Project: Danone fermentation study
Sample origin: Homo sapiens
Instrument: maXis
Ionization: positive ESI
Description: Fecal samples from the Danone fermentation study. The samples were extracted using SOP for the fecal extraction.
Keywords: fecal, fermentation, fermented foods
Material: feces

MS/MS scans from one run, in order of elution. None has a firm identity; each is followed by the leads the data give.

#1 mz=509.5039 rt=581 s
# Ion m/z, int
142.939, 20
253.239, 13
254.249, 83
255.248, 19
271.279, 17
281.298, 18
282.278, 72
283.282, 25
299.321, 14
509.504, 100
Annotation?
The ion is C32H65N2O2+. A better scan would help confirm this.

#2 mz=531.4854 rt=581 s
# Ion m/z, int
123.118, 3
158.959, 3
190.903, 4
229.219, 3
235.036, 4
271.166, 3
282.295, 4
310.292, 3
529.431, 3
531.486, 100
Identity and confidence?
The ion is C32H64N2NaO2+. This ion alone may not settle the call.

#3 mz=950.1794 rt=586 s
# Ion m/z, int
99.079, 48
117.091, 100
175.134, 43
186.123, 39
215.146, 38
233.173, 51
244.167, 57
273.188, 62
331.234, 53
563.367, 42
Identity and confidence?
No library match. Formula: undetermined. Small ions: 117.091 C6H13O2+.

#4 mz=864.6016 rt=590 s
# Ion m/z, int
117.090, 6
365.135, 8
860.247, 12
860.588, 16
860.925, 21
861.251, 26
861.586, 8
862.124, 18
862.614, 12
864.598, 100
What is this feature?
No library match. Formula: undetermined.

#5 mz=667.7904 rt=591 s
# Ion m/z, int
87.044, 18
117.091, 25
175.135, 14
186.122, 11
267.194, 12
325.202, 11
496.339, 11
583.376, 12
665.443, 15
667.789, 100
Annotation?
Likely inorganic or metal-containing ion. A better scan would help confirm this.

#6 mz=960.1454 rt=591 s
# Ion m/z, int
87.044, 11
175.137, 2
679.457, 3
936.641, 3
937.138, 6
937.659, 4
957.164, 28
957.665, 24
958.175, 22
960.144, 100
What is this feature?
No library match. Formula: undetermined. Small ions: 87.044 C4H7O2+.

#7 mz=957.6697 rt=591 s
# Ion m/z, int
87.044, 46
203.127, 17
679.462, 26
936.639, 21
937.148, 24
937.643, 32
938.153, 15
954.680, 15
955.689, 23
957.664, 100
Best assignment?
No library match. Formula: undetermined. Small ions: 87.044 C4H7O2+.

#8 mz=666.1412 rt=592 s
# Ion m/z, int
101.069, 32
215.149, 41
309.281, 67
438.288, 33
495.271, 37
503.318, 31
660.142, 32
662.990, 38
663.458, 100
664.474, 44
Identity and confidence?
Likely inorganic or metal-containing ion. A better scan would help confirm this.

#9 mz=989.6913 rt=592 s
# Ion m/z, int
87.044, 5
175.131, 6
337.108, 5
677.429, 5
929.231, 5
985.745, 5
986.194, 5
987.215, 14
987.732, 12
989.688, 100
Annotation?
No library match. Formula: undetermined. Small ions: 87.044 C4H7O2+.

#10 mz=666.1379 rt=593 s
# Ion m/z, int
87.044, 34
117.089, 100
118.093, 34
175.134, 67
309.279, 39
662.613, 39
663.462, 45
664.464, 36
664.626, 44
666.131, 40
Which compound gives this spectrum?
Likely inorganic or metal-containing ion. A better scan would help confirm this.

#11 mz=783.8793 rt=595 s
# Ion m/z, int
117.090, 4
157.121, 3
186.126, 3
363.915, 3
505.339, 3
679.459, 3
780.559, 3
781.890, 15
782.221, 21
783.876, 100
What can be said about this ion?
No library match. Formula: undetermined.

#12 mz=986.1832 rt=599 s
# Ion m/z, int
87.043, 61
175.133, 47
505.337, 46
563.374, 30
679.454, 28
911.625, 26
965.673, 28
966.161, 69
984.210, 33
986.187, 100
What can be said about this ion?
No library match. Formula: undetermined. Small ions: 87.043 C4H7O2+.

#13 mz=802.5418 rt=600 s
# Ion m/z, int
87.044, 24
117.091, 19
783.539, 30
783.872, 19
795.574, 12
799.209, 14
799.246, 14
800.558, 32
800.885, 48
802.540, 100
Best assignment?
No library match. Formula: undetermined. Small ions: 117.091 C6H13O2+, 87.044 C4H7O2+.

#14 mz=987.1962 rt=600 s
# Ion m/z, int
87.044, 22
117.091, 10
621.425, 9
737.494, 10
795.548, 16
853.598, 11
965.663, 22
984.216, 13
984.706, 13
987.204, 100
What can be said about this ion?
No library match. Formula: undetermined. Small ions: 117.091 C6H13O2+, 87.044 C4H7O2+.

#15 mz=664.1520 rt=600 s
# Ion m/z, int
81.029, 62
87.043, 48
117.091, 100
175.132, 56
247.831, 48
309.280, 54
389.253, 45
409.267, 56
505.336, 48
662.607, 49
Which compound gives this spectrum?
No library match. Formula: undetermined. Small ions: 117.091 C6H13O2+.

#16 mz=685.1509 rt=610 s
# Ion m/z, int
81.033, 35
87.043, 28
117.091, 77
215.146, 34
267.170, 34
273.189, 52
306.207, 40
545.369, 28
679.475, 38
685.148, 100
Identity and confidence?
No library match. Formula: undetermined. Small ions: 117.091 C6H13O2+.

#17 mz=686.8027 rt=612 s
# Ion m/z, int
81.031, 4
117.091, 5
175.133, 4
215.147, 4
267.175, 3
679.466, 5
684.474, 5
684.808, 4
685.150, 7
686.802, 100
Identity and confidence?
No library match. Formula: undetermined. Small ions: 117.091 C6H13O2+.

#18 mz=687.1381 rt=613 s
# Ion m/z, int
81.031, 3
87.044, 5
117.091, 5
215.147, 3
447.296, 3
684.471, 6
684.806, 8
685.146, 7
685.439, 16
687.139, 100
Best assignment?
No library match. Formula: undetermined. Small ions: 117.091 C6H13O2+, 87.044 C4H7O2+.

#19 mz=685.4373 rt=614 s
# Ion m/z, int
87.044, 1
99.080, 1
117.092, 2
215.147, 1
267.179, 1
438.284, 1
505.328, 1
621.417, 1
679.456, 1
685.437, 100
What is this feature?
Best ion formula, uncertain: C42H63NaO4P+. This ion alone may not settle the call.

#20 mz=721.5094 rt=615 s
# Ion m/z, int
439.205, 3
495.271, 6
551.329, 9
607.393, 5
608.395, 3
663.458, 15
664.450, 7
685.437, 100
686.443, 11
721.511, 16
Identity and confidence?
Best ion formula, uncertain: C44H70N2O4P+. This ion alone may not settle the call. Much of the strong signal is not assigned to this ion.

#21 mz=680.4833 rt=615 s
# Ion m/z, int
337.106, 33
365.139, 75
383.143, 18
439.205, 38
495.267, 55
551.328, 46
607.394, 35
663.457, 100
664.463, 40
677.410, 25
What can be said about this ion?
Best ion formula, uncertain: C42H67NO4P+.

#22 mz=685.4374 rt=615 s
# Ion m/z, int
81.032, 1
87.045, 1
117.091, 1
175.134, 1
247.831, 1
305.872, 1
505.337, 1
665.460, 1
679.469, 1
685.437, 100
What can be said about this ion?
Best ion formula, uncertain: C42H63NaO4P+. This ion alone may not settle the call.

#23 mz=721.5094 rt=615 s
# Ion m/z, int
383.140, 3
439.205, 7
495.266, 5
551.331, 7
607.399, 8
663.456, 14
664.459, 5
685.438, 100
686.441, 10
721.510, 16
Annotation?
Best ion formula, uncertain: C44H70N2O4P+. This ion alone may not settle the call. Much of the strong signal is not assigned to this ion.

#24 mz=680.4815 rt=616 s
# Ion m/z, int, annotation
327.080, 25, 
365.136, 34, 
383.144, 32, 
439.206, 38, 
495.267, 55, C30H40O4P+
551.327, 46, C34H48O4P+
607.390, 43, C38H56O4P+ (loss of C4H11N)
608.397, 17, C38H57O4P+•
663.456, 100, C42H64O4P+ (loss of NH3)
664.454, 43, 
What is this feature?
Likely Tris(2,4-di-tert-butylphenyl)phosphate, CC(C)(C)c1ccc(OP(=O)(Oc2ccc(C(C)(C)C)cc2C(C)(C)C)Oc2ccc(C(C)(C)C)cc2C(C)(C)C)c(C(C)(C)C)c1 (C42H63O4P, [M+NH4]+). Class: Organic phosphoric acids and derivatives.
Chance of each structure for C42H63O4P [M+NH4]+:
  Tris(2,4-di-tert-butylphenyl)phosphate, CC(C)(C)c1ccc(OP(=O)(Oc2ccc(C(C)(C)C)cc2C(C)(C)C)Oc2ccc(C(C)(C)C)cc2C(C)(C)C)c(C(C)(C)C)c1: 0.82
  other: 0.18

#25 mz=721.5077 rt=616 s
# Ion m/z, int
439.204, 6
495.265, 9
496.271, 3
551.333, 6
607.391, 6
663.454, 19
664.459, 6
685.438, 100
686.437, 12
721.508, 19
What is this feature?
Best ion formula, uncertain: C44H70N2O4P+. This ion alone may not settle the call. Much of the strong signal is not assigned to this ion.

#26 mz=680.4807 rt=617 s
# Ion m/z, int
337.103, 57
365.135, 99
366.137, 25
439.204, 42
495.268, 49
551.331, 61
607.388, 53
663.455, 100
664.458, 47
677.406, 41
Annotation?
Best ion formula, uncertain: C42H67NO4P+. A better scan would help confirm this.

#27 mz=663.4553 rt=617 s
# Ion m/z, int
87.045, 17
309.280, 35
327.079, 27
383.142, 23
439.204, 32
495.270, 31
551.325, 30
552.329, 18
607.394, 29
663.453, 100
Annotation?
The ion is C42H64O4P+.

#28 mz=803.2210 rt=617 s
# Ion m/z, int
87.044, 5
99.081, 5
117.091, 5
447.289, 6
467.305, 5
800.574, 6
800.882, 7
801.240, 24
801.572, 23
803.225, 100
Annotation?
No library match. Formula: undetermined. Small ions: 87.044 C4H7O2+.

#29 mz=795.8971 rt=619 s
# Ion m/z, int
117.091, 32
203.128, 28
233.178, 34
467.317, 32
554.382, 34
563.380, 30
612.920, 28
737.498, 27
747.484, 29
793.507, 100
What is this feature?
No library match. Formula: undetermined. Small ions: 117.091 C6H13O2+.

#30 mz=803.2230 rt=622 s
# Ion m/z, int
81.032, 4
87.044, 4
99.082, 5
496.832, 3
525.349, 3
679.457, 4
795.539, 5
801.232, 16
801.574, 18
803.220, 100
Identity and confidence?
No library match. Formula: undetermined. Small ions: 87.044 C4H7O2+.

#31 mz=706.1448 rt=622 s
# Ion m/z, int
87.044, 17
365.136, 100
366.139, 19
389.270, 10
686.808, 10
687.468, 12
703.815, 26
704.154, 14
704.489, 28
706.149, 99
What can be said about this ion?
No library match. Formula: undetermined. Small ions: 87.044 C4H7O2+.

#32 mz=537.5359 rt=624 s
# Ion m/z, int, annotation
281.293, 13, 
282.280, 100, C18H36NO+
283.284, 21, 
284.280, 3, 
299.305, 19, C18H39N2O+
300.312, 8, 
340.156, 2, 
368.986, 2, 
535.323, 3, 
537.534, 56, precursor
Which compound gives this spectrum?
Tentatively N-[2-(hexadecanoylamino)ethyl]hexadecanamide, CCCCCCCCCCCCCCCC(=O)NCCNC(=O)CCCCCCCCCCCCCCC or a related isomer (C34H68N2O2, [M+H]+). A better scan would help confirm this.
Chance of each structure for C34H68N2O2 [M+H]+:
  N-[2-(hexadecanoylamino)ethyl]hexadecanamide, CCCCCCCCCCCCCCCC(=O)NCCNC(=O)CCCCCCCCCCCCCCC: 0.70
  other: 0.30

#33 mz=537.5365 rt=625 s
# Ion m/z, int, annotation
254.247, 2, 
281.296, 21, C18H37N2+
282.280, 100, C18H36NO+
283.283, 17, 
299.271, 1, 
299.305, 20, C18H39N2O+
300.313, 3, 
304.988, 1, 
535.318, 1, 
537.536, 50, precursor
Annotation?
Tentatively N-[2-(hexadecanoylamino)ethyl]hexadecanamide, CCCCCCCCCCCCCCCC(=O)NCCNC(=O)CCCCCCCCCCCCCCC or a related isomer (C34H68N2O2, [M+H]+). Class: Fatty Acyls.
Chance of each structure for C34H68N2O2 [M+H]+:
  N-[2-(hexadecanoylamino)ethyl]hexadecanamide, CCCCCCCCCCCCCCCC(=O)NCCNC(=O)CCCCCCCCCCCCCCC: 0.68
  other: 0.32

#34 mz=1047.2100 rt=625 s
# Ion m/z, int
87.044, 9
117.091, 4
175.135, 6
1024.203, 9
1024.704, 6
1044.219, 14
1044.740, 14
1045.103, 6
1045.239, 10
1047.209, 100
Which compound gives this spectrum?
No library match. Formula: undetermined. Small ions: 117.091 C6H13O2+, 87.044 C4H7O2+.
